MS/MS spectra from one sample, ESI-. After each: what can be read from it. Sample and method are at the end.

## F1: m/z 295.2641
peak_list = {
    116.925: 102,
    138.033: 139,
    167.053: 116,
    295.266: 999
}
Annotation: Ion formula C19H35O2-; adduct and structure open. A better scan would help confirm this. The spectrum may be mixed. Eluted at 2.4 min. CE 30.

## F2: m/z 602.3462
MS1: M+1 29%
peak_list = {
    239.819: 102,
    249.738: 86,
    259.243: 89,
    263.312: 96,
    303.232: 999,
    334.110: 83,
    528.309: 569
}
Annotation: Likely the lipid LPC 20:4 (C28H50NO7P, [M+CH3COO]-). Confidence 0.79. Eluted at 2.4 min. CE 30.
Fragment ions: 259.243 = C19H31-; 303.232 = C20H31O2-; 528.309 = C27H47NO7P- loss of C3H6O2

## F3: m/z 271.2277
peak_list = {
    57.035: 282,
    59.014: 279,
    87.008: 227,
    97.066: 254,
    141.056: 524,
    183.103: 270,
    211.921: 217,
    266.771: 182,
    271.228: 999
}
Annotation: Ion formula probably C16H31O3-. The spectrum may be mixed. Eluted at 2.4 min. CE 30.

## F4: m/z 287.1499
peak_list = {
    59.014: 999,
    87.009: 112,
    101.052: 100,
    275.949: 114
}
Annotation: C14H23O6-; most likely C14H24O6 as [M-H]-. No structure assigned. Confidence 0.71. The spectrum may be mixed. Eluted at 2.4 min. CE 30.
Fragment ions: 59.014 = C2H3O2-; 87.009 = C3H3O3-

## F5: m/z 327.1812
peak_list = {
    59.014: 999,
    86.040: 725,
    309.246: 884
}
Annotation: Ion formula probably C17H27O6-. A better scan would help confirm this. The spectrum may be mixed. Eluted at 2.4 min. CE 30.

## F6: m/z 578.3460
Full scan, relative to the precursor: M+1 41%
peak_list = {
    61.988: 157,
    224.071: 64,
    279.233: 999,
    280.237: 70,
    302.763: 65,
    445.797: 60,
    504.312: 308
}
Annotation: Ion formula probably C28H53NO9P-. Class: Glycerophospholipids. Confidence 0.90. Eluted at 2.4 min. CE 30.
Fragment ions: 224.071 = C14H10NO2-; 279.233 = C18H31O2-

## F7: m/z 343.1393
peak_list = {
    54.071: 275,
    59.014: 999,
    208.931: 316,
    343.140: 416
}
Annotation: Ion formula probably C16H23O8-. Confidence 0.80. The spectrum may be mixed. Eluted at 2.4 min. CE 30.
Fragment ions: 59.014 = C2H3O2-; 343.140 = precursor

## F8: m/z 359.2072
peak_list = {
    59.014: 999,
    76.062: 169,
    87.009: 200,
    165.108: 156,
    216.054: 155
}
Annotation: Ion formula probably C18H31O7-. Confidence 0.76. The spectrum may be mixed. Eluted at 2.4 min. CE 30.
Fragment ions: 59.014 = C2H3O2-; 87.009 = C3H3O3-

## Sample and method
Source: Caenorhabditis elegans
Mass spectrometer: Thermo Orbitrap ID-X Tribrid
Preparation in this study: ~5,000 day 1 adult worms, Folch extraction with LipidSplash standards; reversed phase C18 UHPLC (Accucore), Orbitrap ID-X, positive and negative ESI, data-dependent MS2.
Medium: NGM plates with OP50, 51 mM NaCl
Genotype: osm-8(dr170) mutant
Time: day 1 adult
Material: whole worms (day 1 adults)
Method: negative mode lipidomics, C18
Project: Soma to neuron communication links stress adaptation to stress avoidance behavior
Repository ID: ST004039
